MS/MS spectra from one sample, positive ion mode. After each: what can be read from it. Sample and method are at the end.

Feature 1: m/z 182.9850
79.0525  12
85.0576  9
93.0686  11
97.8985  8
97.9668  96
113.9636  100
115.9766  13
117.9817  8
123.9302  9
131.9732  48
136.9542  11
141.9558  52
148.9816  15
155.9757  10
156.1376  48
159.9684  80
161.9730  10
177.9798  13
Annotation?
Reads as inorganic or metal-containing ion. tR 1.9 min.

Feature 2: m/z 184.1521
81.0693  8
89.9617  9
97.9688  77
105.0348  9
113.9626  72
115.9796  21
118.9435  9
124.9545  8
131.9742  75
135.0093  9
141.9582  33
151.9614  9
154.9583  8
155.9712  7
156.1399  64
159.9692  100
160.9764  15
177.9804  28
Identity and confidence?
Best ion formula, uncertain: C10H19N2O+. The selected precursor is its M+1 isotope peak. tR 1.9 min.

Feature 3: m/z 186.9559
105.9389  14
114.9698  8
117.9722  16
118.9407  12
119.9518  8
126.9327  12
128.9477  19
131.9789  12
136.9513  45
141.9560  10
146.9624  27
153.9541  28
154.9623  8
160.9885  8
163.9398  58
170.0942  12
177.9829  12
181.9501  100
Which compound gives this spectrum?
Reads as inorganic or metal-containing ion. tR 1.9 min.

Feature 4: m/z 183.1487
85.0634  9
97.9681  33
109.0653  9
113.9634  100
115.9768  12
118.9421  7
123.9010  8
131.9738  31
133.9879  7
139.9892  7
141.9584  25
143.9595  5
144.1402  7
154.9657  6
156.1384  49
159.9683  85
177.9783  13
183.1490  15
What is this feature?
Likely formula C10H18N2O ([M+H]+, ion C10H19N2O+). Some main peaks are unassigned, so the spectrum may be mixed. tR 1.9 min.

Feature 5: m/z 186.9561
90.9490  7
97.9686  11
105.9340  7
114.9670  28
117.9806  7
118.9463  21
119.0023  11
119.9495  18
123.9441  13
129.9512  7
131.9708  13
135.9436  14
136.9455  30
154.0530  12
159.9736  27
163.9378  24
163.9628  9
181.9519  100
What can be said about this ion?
Reads as inorganic or metal-containing ion. tR 1.9 min.

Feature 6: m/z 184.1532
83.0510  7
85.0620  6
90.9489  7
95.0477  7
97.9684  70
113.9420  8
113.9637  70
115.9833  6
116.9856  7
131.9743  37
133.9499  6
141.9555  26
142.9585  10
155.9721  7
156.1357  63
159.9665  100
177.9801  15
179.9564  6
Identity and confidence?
Reads as inorganic or metal-containing ion. tR 1.9 min.

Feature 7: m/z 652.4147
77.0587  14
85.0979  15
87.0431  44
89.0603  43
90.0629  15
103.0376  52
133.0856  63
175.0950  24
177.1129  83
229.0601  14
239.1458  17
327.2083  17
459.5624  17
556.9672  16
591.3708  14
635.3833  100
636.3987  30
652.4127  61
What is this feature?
The ion is C28H62NO15+. This scan alone may not settle the call. tR 2.0 min.

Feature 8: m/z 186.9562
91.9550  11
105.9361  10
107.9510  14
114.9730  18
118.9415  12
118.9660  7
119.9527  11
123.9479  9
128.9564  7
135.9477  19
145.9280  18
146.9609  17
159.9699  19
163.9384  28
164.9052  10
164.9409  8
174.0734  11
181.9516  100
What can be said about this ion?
Reads as inorganic or metal-containing ion. tR 2.0 min.

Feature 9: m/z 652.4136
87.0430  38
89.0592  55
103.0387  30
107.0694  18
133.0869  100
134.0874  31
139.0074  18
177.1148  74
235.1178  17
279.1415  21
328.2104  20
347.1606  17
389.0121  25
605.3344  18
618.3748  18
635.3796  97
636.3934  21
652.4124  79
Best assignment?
Best ion formula, uncertain: C28H62NO15+. tR 2.0 min.

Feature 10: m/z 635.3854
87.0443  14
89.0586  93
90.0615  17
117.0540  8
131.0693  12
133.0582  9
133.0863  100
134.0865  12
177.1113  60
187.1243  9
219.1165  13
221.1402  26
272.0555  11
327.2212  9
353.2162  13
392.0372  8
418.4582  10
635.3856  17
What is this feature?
Likely HO-PEG14-OH, OCCOCCOCCOCCOCCOCCOCCOCCOCCOCCOCCOCCOCCOCCO (C28H58O15, [M+H]+). This scan alone may not settle the call. tR 2.0 min.
Chance of each structure for C28H58O15 [M+H]+: HO-PEG14-OH, OCCOCCOCCOCCOCCOCCOCCOCCOCCOCCOCCOCCOCCOCCO (0.77) | other (0.23)
Fragment ions: 635.3856 precursor | 353.2162 C16H33O8+ (piece *CCOCCOCCOCCOCCOCCOCCOCCO) | 219.1165 C17H15+ | 177.1113 C8H17O4+ (piece *CCOCCOCCOCCO) | 133.0863 C6H13O3+ (piece *CCOCCOCCO) | 131.0693 C6H11O3+ | 117.0540 C5H9O3+ | 89.0586 C4H9O2+ (piece *CCOCCO) | 87.0443 C4H7O2+

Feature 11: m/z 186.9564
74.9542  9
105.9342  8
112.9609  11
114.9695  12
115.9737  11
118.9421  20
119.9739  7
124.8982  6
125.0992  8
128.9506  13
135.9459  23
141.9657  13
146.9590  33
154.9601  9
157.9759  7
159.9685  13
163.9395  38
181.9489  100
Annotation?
Reads as inorganic or metal-containing ion. tR 2.1 min.

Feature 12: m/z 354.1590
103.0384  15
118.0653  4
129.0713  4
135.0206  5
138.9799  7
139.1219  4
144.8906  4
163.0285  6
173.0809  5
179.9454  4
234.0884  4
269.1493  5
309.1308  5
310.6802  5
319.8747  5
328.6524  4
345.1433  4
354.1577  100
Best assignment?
Low-mass fragments fit 139.1219 C8H15N2+, 118.0653 C8H8N+, 103.0384 C4H7O3+. tR 2.1 min.

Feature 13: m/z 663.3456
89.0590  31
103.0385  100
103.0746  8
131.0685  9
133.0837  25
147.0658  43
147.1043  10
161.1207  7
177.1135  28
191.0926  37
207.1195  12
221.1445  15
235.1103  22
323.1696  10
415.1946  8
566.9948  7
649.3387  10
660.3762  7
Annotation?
Low-mass fragments fit 103.0385 C4H7O3+, 89.0590 C4H9O2+. tR 2.1 min.

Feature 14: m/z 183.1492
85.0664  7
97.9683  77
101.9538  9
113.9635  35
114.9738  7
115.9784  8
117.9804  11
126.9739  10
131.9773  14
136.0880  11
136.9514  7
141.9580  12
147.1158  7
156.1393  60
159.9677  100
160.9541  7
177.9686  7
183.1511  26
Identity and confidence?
Reads as inorganic or metal-containing ion. tR 2.1 min.

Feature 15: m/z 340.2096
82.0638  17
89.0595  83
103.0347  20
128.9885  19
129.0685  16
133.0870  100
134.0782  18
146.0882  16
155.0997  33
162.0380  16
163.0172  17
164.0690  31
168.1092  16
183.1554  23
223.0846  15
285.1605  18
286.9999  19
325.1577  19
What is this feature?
Best ion formula, uncertain: C18H30NO5+. This scan alone may not settle the call. tR 2.2 min.

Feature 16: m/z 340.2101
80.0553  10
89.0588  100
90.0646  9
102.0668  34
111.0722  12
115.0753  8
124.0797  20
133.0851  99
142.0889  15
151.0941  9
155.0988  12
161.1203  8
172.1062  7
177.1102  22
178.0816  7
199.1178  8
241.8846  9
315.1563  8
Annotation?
Best ion formula, uncertain: C18H30NO5+. This scan alone may not settle the call. tR 2.2 min.
Fragment ions: 115.0753 C6H11O2+

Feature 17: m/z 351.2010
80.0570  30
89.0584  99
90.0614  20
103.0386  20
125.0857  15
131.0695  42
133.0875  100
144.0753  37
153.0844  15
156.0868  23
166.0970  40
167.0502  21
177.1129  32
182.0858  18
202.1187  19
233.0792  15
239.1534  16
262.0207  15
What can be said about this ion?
Best ion formula, uncertain: C16H31O8+. This scan alone may not settle the call. Some main peaks are unassigned, so the spectrum may be mixed. tR 2.2 min.

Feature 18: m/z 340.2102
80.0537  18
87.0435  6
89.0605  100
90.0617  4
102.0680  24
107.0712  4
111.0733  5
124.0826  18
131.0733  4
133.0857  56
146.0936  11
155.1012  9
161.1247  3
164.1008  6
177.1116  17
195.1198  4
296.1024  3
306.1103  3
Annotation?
Best ion formula, uncertain: C18H30NO5+. This scan alone may not settle the call. tR 2.2 min.
Fragment ions: 87.0435 C4H7O2+

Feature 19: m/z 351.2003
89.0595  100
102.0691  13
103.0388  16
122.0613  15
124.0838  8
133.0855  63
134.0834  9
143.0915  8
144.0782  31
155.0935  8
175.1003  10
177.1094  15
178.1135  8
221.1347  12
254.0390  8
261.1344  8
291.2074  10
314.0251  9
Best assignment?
Best ion formula, uncertain: C16H31O8+. tR 2.2 min.
Fragment ions: 133.0855 C6H13O3+ | 103.0388 C4H7O3+ | 89.0595 C4H9O2+

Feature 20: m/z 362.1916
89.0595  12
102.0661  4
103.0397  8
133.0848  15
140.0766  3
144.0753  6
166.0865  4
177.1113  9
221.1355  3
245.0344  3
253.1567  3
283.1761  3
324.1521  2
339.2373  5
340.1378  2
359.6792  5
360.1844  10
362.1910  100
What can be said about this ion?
Low-mass fragments fit 166.0865 C9H12NO2+, 89.0595 C4H9O2+. tR 2.2 min.

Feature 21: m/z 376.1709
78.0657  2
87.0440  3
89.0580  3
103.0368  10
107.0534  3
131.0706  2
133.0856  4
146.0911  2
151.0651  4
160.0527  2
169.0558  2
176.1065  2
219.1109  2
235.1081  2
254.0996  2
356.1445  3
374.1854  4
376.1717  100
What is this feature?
Low-mass fragments fit 131.0706 C6H11O3+, 87.0440 C4H7O2+. tR 2.3 min.

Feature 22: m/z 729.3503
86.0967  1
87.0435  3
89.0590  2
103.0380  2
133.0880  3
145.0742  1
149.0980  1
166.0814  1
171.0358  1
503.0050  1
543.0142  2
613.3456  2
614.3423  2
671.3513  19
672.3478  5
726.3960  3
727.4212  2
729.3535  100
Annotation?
Low-mass fragments fit 103.0380 C4H7O3+, 89.0590 C4H9O2+, 87.0435 C4H7O2+, 86.0967 C5H12N+. tR 2.3 min.

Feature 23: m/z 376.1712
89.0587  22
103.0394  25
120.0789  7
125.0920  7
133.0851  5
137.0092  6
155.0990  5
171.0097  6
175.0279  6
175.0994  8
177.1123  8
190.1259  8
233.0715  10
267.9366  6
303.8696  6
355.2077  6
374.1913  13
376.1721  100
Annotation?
Low-mass fragments fit 103.0394 C4H7O3+, 89.0587 C4H9O2+. tR 2.3 min.

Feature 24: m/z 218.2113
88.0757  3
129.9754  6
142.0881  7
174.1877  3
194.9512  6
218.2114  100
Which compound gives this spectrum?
Best ion formula, uncertain: C12H28NO2+. tR 2.3 min.

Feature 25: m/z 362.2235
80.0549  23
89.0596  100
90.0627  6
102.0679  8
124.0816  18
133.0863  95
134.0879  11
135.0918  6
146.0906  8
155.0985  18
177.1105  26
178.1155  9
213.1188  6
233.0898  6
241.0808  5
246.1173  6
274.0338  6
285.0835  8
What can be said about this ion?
Low-mass fragments fit 135.0918 C8H11N2+, 133.0863 C6H13O3+, 89.0596 C4H9O2+. tR 2.3 min.

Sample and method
Organism or sample type: Homo sapiens
Instrument: maXis
Preparation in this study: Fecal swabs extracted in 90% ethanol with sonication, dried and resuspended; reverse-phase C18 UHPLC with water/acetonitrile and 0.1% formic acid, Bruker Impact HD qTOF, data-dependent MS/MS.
Sample: extract: 90% ethanol; material: feces (swab extract)
Project: AMG 500 09202016
